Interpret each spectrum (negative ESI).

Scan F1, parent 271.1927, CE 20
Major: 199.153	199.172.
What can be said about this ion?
Ion formula C15H27O4-; adduct and structure open. A better scan would help confirm this. Some main peaks are unassigned, so the spectrum may be mixed. tR 1.7 min.

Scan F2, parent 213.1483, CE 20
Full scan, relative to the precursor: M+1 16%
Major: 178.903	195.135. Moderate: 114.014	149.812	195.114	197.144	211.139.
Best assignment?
Ion formula C12H21O3-; adduct and structure open. A better scan would help confirm this. Some main peaks are unassigned, so the spectrum may be mixed. tR 0.4 min.

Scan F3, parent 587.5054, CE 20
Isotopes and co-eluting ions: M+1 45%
Major: 125.024 [C6H5O3-]	587.506 [precursor]. Moderate: 126.028	477.509	501.499	543.520	544.511. Minor: 519.496	542.050	545.488.
Identity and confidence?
Likely formula C38H68O4 ([M-H]-, ion C38H67O4-). A better scan would help confirm this. tR 6.0 min.

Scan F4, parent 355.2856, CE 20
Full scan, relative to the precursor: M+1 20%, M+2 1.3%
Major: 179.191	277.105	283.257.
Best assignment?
Best ion formula, uncertain: C21H39O4-. Some main peaks are unassigned, so the spectrum may be mixed. tR 3.2 min.

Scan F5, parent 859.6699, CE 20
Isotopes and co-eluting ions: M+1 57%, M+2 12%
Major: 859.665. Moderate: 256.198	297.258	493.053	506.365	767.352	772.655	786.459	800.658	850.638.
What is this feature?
Best ion formula, uncertain: C52H91O9-. A better scan would help confirm this. tR 6.2 min.

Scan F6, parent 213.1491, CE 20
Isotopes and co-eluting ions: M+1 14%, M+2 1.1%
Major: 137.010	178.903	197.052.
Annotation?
Ion formula C12H21O3-; adduct and structure open. A better scan would help confirm this. Some main peaks are unassigned, so the spectrum may be mixed. tR 0.4 min.

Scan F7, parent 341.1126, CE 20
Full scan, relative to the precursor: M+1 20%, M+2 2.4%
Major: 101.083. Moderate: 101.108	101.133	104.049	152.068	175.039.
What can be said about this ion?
Low-mass fragments fit 101.133 C7H17-, 101.108 C5H13N2-. Tentative formulas, best first: C12H18N6O4P- (100% of fragment height). tR 0.3 min.

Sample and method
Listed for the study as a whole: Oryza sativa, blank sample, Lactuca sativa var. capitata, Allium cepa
Acquired on: Waters Xevo G2 Q-Tof
Run details: tissue: leaf, stem; organism: Lactuca sativa var. capitata; growth med: soil (Bonsol II, promix and vermiculite)
Data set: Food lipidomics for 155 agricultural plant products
